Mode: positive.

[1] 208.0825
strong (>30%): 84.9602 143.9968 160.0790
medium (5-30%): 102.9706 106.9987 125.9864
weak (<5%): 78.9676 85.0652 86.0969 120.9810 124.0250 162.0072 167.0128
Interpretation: Ion formula probably C8H18NOS2+. This spectrum alone may not be enough to confirm it. Some main peaks are unassigned, so the spectrum may be mixed. Retention time: 309 s.

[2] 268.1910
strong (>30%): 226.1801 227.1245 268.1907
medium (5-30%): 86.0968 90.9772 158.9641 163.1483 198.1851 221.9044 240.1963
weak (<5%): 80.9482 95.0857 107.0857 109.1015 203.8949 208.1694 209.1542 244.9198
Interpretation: The ion is C15H26NO3+. Retention time: 317 s.

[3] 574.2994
strong (>30%): 574.2985 [C29H45NNaO9+ (precursor)]
medium (5-30%): 446.2155 [C22H33NNaO7+ (C7H12O2 lost)] 556.2872 [C29H43NNaO8+ (H2O lost)]
weak (<5%): 107.0566 135.9576 137.1642 144.8402 156.1494 378.9420 388.2534 547.3233 551.2158
Interpretation: C29H45NNaO9+; most likely C29H45NO9 as [M+Na]+. No structure assigned. A better scan would help confirm this. Retention time: 389 s.

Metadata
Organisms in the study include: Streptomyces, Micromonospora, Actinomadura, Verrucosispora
Mass spectrometer: Q Exactive
Preparation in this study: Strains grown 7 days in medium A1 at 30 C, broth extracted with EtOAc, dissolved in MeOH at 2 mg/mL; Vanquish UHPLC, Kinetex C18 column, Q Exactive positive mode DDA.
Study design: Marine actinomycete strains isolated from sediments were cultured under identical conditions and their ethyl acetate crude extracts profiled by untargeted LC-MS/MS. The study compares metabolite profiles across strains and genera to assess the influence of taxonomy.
Sample metadata: strain: PTE-064; method: Q Exactive, C18, positive mode; extract: ethyl acetate; material: bacterial culture crude extract; time: 7 days; medium: medium A1
Study: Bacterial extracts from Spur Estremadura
